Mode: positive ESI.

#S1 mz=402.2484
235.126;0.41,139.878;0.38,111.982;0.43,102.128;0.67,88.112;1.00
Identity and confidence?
Ion formula probably C20H36NO7+. A better scan would help confirm this. The spectrum may be mixed. Observed at 4.4 min. Collision energy 30.
Peak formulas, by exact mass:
  m/z 88.112 C5H14N+
  m/z 102.128 C6H16N+

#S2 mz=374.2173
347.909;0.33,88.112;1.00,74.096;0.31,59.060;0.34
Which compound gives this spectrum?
Ion formula probably C18H32NO7+. A better scan would help confirm this. The spectrum may be mixed. Observed at 4.4 min. Collision energy 30.
Peak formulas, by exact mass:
  m/z 74.096 C4H12N+
  m/z 88.112 C5H14N+

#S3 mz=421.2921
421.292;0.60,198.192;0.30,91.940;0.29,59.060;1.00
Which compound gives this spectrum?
Ion formula probably C23H42NaO5+. This ion alone may not settle the call. Some main peaks are unassigned, so the spectrum may be mixed. The spectrum may be mixed. Observed at 4.4 min. Collision energy 30.

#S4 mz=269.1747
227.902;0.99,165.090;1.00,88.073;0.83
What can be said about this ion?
Ion formula C15H25O4+; adduct and structure open. A better scan would help confirm this. The spectrum may be mixed. Observed at 4.4 min. Collision energy 30.

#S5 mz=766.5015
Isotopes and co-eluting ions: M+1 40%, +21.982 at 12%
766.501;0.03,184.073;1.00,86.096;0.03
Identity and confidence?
Tentatively the lipid PC 34:6;O (C42H72NO9P, [M+H]+). Observed at 4.4 min. Collision energy 30.
Peak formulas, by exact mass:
  m/z 184.073 C5H15NO4P+
  m/z 766.501 C42H73NO9P+ (precursor)

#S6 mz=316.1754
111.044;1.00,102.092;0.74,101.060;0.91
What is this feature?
Ion formula probably C15H26NO6+. The spectrum may be mixed. Observed at 4.4 min. Collision energy 30.
Ranked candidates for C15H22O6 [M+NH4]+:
  C#CCOC1C(C2COC(C)(C)O2)OC2OC(C)(C)OC21, p=0.19
  none of these, p=0.81
Peak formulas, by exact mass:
  m/z 101.060 C5H9O2+
  m/z 102.092 C5H12NO+
  m/z 111.044 C6H7O2+

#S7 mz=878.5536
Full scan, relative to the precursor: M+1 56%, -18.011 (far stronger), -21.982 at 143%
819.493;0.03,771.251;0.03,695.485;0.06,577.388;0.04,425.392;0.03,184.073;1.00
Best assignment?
Ion formula probably C48H81NO11P+. Observed at 4.4 min. Collision energy 30.
Peak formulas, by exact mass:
  m/z 184.073 C5H15NO4P+
  m/z 577.388 C37H53O5+
  m/z 695.485 C36H72O10P+ loss of C12H9NO

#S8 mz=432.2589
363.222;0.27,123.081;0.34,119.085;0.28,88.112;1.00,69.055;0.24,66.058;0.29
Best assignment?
Small ions: 123.081 C8H11O+, 119.085 C9H11+, 88.112 C5H14N+. No confident formula. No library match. The spectrum may be mixed. Observed at 4.4 min. Collision energy 30.

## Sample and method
Organism: Caenorhabditis elegans
Mass spectrometer: Thermo Orbitrap ID-X Tribrid
Sample metadata: time: day 1 adult; material: whole worms (day 1 adults); genotype: wild type; medium: NGM plates with OP50, 51 mM NaCl; method: positive mode lipidomics, C18; chromatography: Reversed phase; Thermo Accucore Vanquish C18+ UHPLC (100 x 2.1mm, 1.5um)
Project: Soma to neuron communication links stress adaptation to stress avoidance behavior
